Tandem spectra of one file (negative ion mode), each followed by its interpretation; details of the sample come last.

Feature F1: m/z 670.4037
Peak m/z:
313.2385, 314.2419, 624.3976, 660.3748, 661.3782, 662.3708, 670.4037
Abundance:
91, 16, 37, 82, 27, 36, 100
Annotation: Composition C32H56N5O10-; not identified further. A better scan would help confirm this.

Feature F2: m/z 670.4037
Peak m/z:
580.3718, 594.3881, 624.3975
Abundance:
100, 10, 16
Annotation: Composition C32H56N5O10-; not identified further. (p = 1.00).
Assigned peaks: 624.3975 C31H54N5O8- (loss of CH2O2) | 594.3881 C30H52N5O7- (loss of C2H4O3) | 580.3718 C29H50N5O7- (loss of C3H6O3)

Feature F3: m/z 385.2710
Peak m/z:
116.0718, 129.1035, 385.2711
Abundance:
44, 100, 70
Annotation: Tentative composition C20H37N2O5-. (p = 0.81).
Assigned peaks: 385.2711 C20H37N2O5- precursor | 129.1035 C6H13N2O- | 116.0718 C5H10NO2-

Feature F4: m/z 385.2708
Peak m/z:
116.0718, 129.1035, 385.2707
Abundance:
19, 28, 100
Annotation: Tentative composition C20H37N2O5-. (p = 0.81).
Assigned peaks: 385.2707 C20H37N2O5- precursor | 129.1035 C6H13N2O- | 116.0718 C5H10NO2-

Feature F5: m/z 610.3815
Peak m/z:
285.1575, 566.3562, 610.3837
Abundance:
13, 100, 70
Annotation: Tentative composition C30H52N5O8-. (p = 0.88).
Assigned peaks: 610.3837 C30H52N5O8- precursor | 566.3562 C28H48N5O7- (loss of C2H4O) | 285.1575 C12H21N4O4-

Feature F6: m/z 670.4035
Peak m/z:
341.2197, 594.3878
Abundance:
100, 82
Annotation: Composition C32H56N5O10-; not identified further. A better scan would help confirm this. (p = 0.97).
Assigned peaks: 594.3878 C30H52N5O7- (loss of C2H4O3) | 341.2197 C16H29N4O4-

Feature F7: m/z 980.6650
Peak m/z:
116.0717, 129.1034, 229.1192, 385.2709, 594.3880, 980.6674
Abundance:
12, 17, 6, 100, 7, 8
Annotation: Small ions: 129.1034 C6H13N2O-, 116.0717 C5H10NO2-.

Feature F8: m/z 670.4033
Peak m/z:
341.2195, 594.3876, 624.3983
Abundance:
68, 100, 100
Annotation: Composition C32H56N5O10-; not identified further. (p = 1.00).
Assigned peaks: 624.3983 C31H54N5O8- (loss of CH2O2) | 594.3876 C30H52N5O7- (loss of C2H4O3) | 341.2195 C16H29N4O4-

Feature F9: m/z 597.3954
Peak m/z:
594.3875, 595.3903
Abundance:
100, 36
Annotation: Tentative composition C29H59NO9P-. What was isolated is the M+1 isotope of that ion.

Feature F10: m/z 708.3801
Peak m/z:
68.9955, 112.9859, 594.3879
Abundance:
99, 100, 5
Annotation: Composition C32H55N5NaO11-; not identified further. This ion alone may not settle the call. (p = 0.96).
Assigned peaks: 594.3879 C30H52N5O7- | 112.9859 C2H2NaO4- | 68.9955 CH2NaO2-

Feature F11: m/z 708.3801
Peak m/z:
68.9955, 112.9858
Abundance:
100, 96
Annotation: C32H53F3N5O9-; most likely C30H53N5O7 as [M+CF3COO]-. No structure assigned. Likely class: Peptidomimetics. This ion alone may not settle the call. (p = 0.93).
Assigned peaks: 112.9858 C2F3O2- | 68.9955 CF3-

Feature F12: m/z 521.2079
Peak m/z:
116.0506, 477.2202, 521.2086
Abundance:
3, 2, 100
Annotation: C32H29N2O5-; most likely C32H30N2O5 as [M-H]-. No structure assigned. A better scan would help confirm this. (p = 0.91).
Assigned peaks: 521.2086 C32H29N2O5- precursor | 116.0506 C8H6N-

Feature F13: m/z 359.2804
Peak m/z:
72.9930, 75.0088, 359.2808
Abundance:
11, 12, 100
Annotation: C20H39O5-; most likely C20H40O5 as [M-H]-. No structure assigned. (p = 0.97).
Assigned peaks: 359.2808 C20H39O5- precursor | 75.0088 C2H3O3- | 72.9930 C2HO3-
Possible structures for C20H40O5 [M-H]- (probability): 0.08 O=C(O)C(O)C(O)CCCCCCCCCCCCCCCCCO (in silico) | 0.07 CCCCCCCCCCCCCCCCC(O)C(O)C(O)C(=O)O (in silico) | 0.85 something else

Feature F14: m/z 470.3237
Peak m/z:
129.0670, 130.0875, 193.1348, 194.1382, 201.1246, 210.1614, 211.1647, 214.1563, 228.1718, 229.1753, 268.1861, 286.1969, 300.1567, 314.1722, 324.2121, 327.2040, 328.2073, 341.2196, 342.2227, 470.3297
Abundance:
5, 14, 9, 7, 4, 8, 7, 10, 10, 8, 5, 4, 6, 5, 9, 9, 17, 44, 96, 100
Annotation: Small ions: 130.0875 C6H12NO2-, 129.0670 C5H9N2O2-.

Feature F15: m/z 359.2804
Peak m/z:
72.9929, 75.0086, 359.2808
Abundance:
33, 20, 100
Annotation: C20H39O5-; most likely C20H40O5 as [M-H]-. No structure assigned. (p = 0.97).
Assigned peaks: 359.2808 C20H39O5- precursor | 75.0086 C2H3O3- | 72.9929 C2HO3-
Possible structures for C20H40O5 [M-H]- (probability): 0.08 O=C(O)C(O)C(O)CCCCCCCCCCCCCCCCCO (in silico) | 0.07 CCCCCCCCCCCCCCCCC(O)C(O)C(O)C(=O)O (in silico) | 0.85 something else
